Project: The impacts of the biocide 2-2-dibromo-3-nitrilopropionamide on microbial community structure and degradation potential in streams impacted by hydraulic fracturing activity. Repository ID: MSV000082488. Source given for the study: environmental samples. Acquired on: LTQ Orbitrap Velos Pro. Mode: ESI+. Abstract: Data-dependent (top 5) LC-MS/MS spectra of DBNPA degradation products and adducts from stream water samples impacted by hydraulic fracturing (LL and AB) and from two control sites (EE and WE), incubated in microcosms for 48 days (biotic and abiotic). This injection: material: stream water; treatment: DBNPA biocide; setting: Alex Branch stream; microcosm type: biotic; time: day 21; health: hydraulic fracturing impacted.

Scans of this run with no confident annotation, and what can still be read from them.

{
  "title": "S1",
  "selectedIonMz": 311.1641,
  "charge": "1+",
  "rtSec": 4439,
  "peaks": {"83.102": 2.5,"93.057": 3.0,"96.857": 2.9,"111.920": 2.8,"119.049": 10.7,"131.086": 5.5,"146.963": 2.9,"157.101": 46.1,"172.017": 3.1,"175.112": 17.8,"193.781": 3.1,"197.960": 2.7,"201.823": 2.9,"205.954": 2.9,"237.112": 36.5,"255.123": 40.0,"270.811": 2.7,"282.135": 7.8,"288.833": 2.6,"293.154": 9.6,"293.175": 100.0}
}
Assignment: Low-mass fragments fit 157.101 C12H13+, 131.086 C10H11+.

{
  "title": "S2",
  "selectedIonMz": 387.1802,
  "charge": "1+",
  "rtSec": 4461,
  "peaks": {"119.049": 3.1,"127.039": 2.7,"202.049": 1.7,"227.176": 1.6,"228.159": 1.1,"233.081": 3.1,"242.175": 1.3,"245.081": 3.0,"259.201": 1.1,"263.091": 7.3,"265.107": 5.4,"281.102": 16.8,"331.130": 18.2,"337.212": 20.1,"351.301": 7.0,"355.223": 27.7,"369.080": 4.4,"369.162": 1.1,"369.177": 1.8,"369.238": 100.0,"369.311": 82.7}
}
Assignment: Best ion formula, uncertain: C22H27O6+. This spectrum alone may not be enough to confirm it. Much of the strong signal is not assigned to this ion.

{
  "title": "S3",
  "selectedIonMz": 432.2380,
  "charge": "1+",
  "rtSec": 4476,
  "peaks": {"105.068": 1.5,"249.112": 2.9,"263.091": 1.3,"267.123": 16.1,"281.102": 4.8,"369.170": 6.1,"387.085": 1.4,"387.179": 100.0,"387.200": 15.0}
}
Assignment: Mass differences fit C2H7N to 387.179. Formula candidates: C24H34NO6+ (77% of fragment height). Under C24H34NO6+: fragment formulas: 387.179 C22H27O6+, 369.170 C22H25O5+, 281.102 C14H17O6+, 267.123 C14H19O5+.

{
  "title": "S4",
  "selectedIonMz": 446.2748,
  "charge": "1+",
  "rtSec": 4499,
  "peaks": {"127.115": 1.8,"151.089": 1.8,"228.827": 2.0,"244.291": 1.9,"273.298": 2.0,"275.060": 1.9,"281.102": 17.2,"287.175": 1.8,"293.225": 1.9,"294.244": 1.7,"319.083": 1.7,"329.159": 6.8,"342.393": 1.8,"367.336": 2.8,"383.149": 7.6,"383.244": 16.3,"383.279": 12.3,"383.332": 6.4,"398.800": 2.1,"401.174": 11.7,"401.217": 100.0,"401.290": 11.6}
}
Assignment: Mass differences fit C2H7N to 401.217. Formula candidates: C22H40NO8+ (39% of fragment height).

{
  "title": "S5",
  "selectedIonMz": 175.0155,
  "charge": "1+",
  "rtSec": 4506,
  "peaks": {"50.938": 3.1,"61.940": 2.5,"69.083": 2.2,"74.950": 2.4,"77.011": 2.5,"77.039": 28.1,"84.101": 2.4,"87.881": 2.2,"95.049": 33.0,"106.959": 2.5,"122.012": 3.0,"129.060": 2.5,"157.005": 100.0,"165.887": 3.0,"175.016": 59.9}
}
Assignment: Mass differences fit H2O to 157.005, HPO3 to 95.049, H3PO4 to 77.039. Formula candidates: C6H8O4P+ (59% of fragment height); C7H8ClO3+ (59% of fragment height). If right, neutral C6H7O4P, [M+H]+. Under C6H8O4P+: main product ions: 157.005 C6H6O3P+, 95.049 C6H7O+, 77.039 C6H5+.

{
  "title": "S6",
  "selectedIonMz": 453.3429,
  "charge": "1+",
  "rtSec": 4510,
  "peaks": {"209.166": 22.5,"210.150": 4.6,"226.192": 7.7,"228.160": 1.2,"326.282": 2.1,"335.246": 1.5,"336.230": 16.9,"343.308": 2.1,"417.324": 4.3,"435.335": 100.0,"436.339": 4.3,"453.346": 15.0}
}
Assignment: [M+H]+ of C24H44N4O4; best candidate, uncertain: O=C1CCCCC(=O)NCCCCCCNC(=O)CCCCC(=O)NCCCCCCN1. Class: Lactams.
Peak formulas, by exact mass: 209.166 = C12H21N2O+; 210.150 = C12H20NO2+; 226.192 = C12H24N3O+; 417.324 = C24H41N4O2+; 435.335 = C24H43N4O3+; 453.346 = C24H45N4O4+ (precursor)
Chance of each structure for C24H44N4O4 [M+H]+: O=C1CCCCC(=O)NCCCCCCNC(=O)CCCCC(=O)NCCCCCCN1 (0.65); O=C1CCCCCNC(=O)CCCCCNC(=O)CCCCCNC(=O)CCCCCN1 (0.08); not listed (0.27)

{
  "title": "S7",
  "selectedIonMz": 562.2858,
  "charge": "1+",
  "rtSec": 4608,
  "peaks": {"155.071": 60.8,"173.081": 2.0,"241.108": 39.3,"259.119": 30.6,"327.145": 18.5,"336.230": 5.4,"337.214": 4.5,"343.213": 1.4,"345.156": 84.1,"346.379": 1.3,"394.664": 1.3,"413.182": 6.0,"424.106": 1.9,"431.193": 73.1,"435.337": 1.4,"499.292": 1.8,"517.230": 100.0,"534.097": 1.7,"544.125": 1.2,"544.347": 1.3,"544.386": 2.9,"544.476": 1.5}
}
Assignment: Mass differences fit C2H7N to 517.230. Low-mass fragments fit 155.071 C8H11O3+. Formula candidates: C26H44NO12+ (87% of fragment height).

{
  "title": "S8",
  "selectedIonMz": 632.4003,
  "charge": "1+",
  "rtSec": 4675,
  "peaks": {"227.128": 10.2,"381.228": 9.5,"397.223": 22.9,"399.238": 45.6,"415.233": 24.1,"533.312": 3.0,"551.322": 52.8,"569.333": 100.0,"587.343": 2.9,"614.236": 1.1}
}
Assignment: Formula candidates: C32H58NO11+ (98% of fragment height).
